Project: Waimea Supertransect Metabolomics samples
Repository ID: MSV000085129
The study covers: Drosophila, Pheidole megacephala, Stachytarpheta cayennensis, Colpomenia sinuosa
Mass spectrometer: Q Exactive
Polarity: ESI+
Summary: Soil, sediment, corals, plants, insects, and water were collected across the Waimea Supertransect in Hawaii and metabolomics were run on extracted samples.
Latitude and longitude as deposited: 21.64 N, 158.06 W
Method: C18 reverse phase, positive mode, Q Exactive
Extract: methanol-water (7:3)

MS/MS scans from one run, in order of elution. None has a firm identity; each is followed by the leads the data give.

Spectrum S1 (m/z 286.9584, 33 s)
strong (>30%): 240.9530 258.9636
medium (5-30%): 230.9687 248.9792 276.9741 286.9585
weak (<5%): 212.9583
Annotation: Likely inorganic or metal-containing ion. (p = 0.80)

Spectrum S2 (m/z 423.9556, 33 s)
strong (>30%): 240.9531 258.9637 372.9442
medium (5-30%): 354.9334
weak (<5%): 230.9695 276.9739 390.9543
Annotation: Likely inorganic or metal-containing ion. (p = 0.80)

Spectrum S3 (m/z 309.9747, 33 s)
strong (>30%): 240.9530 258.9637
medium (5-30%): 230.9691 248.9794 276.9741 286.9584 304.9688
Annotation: Likely inorganic or metal-containing ion. (p = 0.80)

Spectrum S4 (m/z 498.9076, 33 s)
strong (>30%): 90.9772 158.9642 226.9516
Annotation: Likely inorganic or metal-containing ion. (p = 0.80)

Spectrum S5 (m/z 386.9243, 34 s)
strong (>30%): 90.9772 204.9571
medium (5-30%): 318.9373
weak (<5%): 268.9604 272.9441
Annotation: Likely inorganic or metal-containing ion. (p = 0.80)

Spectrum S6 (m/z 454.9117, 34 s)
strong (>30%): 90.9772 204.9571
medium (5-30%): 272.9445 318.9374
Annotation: Likely inorganic or metal-containing ion. (p = 0.80)

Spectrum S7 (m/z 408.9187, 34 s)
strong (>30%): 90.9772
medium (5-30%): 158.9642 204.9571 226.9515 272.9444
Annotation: Likely inorganic or metal-containing ion. (p = 0.80)

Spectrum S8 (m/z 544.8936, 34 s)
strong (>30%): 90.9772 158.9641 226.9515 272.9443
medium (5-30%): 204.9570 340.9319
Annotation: Likely inorganic or metal-containing ion. (p = 0.80)

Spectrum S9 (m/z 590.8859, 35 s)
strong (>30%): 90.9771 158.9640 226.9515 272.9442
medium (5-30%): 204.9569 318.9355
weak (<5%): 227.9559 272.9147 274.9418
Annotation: Likely inorganic or metal-containing ion. (p = 0.80)

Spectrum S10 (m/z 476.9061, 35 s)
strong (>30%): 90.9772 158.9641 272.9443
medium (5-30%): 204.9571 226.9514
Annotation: Likely inorganic or metal-containing ion. (p = 0.80)

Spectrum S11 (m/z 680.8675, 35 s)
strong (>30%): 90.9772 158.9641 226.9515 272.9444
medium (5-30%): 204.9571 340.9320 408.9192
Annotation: Likely inorganic or metal-containing ion. (p = 0.80)

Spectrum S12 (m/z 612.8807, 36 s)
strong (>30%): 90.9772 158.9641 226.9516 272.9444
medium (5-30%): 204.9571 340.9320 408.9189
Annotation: Likely inorganic or metal-containing ion. (p = 0.80)

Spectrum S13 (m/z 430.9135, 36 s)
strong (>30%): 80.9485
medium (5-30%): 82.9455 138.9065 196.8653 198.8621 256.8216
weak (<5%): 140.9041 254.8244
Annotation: Likely inorganic or metal-containing ion. (p = 0.80)

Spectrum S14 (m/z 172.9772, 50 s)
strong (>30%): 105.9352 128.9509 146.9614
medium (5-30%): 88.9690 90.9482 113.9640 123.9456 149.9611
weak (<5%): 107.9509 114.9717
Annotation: Likely inorganic or metal-containing ion. (p = 0.80)

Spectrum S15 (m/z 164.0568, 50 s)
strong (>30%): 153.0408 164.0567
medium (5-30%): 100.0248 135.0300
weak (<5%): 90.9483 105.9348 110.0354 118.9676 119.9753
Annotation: Best ion formula, uncertain: C6H6N5O+. Another ion of the same compound would help confirm this.

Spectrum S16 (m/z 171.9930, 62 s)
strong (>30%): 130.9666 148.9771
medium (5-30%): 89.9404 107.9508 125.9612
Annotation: Likely inorganic or metal-containing ion. (p = 0.80)

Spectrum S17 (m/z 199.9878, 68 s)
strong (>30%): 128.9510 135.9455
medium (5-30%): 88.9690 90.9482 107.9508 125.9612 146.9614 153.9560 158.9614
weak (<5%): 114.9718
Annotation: Likely inorganic or metal-containing ion. (p = 0.80)

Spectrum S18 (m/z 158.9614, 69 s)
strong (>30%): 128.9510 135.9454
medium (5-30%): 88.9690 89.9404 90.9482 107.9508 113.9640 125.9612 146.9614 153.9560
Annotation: Likely inorganic or metal-containing ion. (p = 0.80)

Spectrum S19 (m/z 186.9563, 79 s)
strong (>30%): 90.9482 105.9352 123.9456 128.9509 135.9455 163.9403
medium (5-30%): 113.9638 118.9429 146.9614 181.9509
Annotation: Likely inorganic or metal-containing ion. (p = 0.80)

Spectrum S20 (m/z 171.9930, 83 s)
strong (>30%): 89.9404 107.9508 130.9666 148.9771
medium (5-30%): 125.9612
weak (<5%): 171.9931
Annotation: Likely inorganic or metal-containing ion. (p = 0.80)

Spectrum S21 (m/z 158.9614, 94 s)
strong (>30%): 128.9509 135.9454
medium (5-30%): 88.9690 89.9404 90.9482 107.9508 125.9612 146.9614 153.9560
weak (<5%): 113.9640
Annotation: Likely inorganic or metal-containing ion. (p = 0.80)

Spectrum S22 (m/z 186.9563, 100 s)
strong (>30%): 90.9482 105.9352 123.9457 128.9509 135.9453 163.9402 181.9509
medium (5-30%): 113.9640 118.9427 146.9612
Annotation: Likely inorganic or metal-containing ion. (p = 0.80)

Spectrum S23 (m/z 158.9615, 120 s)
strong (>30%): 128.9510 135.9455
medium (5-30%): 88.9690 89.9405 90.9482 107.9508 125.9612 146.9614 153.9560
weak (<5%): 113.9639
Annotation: Likely inorganic or metal-containing ion. (p = 0.80)

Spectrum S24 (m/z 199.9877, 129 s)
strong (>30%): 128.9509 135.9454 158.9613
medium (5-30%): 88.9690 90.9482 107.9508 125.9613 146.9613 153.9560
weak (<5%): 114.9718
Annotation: Likely inorganic or metal-containing ion. (p = 0.80)

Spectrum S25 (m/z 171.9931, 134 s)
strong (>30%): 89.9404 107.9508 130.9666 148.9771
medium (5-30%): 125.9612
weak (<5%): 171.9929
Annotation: Likely inorganic or metal-containing ion. (p = 0.80)

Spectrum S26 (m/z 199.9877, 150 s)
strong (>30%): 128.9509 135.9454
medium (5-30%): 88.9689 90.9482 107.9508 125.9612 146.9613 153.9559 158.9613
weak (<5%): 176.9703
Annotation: Likely inorganic or metal-containing ion. (p = 0.80)

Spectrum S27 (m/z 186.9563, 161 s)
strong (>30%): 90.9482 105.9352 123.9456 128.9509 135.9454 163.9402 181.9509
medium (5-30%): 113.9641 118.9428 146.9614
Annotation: Likely inorganic or metal-containing ion. (p = 0.80)

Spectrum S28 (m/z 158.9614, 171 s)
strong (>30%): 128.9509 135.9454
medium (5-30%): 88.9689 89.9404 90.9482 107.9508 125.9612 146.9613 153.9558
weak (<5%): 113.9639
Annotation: Likely inorganic or metal-containing ion. (p = 0.80)

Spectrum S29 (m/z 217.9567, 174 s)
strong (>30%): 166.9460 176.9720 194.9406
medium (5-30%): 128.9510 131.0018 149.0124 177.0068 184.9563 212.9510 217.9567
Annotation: Likely inorganic or metal-containing ion. (p = 0.80)

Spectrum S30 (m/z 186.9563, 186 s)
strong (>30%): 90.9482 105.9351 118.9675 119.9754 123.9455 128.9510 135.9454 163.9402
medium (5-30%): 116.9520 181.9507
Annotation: Likely inorganic or metal-containing ion. (p = 0.80)
